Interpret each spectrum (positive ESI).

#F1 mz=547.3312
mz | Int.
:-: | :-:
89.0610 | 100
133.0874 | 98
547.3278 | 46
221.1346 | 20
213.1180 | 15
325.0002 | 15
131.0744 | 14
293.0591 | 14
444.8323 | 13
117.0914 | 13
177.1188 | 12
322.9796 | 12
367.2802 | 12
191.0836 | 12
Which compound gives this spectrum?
[M+H]+ of C24H50O13, probably dodecaethylene glycol, OCCOCCOCCOCCOCCOCCOCCOCCOCCOCCOCCOCCO. Class: Organooxygen compounds. RT = 82 s.
Peaks:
89.0610: C4H9O2+ (piece *CCOCCO)
117.0914: C6H13O2+
133.0874: C6H13O3+ (piece *CCOCCOCCO)
221.1346: C17H17+
547.3278: C24H51O13+ precursor
Candidates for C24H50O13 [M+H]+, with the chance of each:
0.82 dodecaethylene glycol, OCCOCCOCCOCCOCCOCCOCCOCCOCCOCCOCCOCCO
0.09 OCCOCCOCCOCCOCCOCCCCOCCOCCOCCOCCOCCOO
0.09 none of these

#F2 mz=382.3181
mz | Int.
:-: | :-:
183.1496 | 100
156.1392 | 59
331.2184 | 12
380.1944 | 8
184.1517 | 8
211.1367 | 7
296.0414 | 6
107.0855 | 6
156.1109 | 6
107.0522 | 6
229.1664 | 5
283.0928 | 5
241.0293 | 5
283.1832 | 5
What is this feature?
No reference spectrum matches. No confident formula. Fragments with one fitting formula: 156.1392 C9H18NO+, 107.0855 C8H11+. RT = 92 s

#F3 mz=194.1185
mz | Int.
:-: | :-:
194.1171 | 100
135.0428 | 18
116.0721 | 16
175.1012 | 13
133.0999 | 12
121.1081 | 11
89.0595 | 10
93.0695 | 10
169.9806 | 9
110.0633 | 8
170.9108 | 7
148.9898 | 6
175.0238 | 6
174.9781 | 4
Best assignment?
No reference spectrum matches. No confident formula. Mass differences fit C6H6 to 116.0721. Fragments with one fitting formula: 116.0721 C5H10NO2+, 89.0595 C4H9O2+. RT = 70 s

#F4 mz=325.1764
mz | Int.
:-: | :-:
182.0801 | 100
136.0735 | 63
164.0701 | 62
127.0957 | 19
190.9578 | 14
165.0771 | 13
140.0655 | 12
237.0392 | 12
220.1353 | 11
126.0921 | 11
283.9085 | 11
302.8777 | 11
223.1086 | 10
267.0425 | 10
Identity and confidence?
Ion formula probably C16H25N2O5+. RT = 71 s

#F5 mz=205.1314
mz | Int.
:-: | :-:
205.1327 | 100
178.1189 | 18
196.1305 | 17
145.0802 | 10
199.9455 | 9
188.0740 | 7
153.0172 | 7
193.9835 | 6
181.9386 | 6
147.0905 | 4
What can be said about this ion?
Ion formula C10H18N2NaO+; adduct and structure open. This ion alone may not settle the call. RT = 112 s

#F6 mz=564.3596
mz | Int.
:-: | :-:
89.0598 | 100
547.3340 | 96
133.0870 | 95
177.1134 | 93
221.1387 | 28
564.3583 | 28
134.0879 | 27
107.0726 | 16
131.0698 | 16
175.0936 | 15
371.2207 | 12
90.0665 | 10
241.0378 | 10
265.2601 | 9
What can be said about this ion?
[M+NH4]+ of C24H50O13, probably dodecaethylene glycol, OCCOCCOCCOCCOCCOCCOCCOCCOCCOCCOCCOCCO. Class: Organooxygen compounds. RT = 93 s.
Peaks:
89.0598: C4H9O2+ (piece *CCOCCO)
131.0698: C6H11O3+
133.0870: C6H13O3+ (piece *CCOCCOCCO)
177.1134: C8H17O4+ (piece *CCOCCOCCOCCO)
221.1387: C10H21O5+ (piece *CCOCCOCCOCCOCCO)
547.3340: C24H51O13+ loss of NH3
564.3583: C24H54NO13+ precursor
Candidates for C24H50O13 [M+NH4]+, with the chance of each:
0.90 dodecaethylene glycol, OCCOCCOCCOCCOCCOCCOCCOCCOCCOCCOCCOCCO
0.10 none of these

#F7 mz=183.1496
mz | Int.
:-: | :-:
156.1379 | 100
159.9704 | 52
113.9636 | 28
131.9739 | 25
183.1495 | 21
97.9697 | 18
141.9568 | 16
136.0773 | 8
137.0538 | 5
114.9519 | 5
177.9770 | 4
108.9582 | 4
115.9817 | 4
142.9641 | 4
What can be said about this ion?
Ion C10H19N2O+, likely [M+H]+ of C10H18N2O; structure open. Some main peaks are unassigned, so the spectrum may be mixed. RT = 112 s

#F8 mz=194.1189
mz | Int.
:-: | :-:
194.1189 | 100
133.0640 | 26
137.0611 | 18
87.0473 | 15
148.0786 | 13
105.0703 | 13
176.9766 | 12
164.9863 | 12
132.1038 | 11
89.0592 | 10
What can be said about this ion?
Ion formula probably C11H16NO2+. RT = 105 s.
Peaks:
105.0703: C8H9+ loss of C3H7NO2
133.0640: C9H9O+ loss of C2H7NO
137.0611: C8H9O2+ loss of C3H7N
194.1189: C11H16NO2+ precursor

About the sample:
Source: Homo sapiens
Acquired on: maXis
Preparation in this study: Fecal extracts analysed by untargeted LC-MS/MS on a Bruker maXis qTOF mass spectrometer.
Run details: method: maXis qTOF LC-MS/MS; plant types per week: fewer than 5; material: feces
Data set: Feature-Based Molecular Networking Workshop - American Gut subset with metadata for plant consumption
Keywords: AMG, workshop, feature-based molecular networking
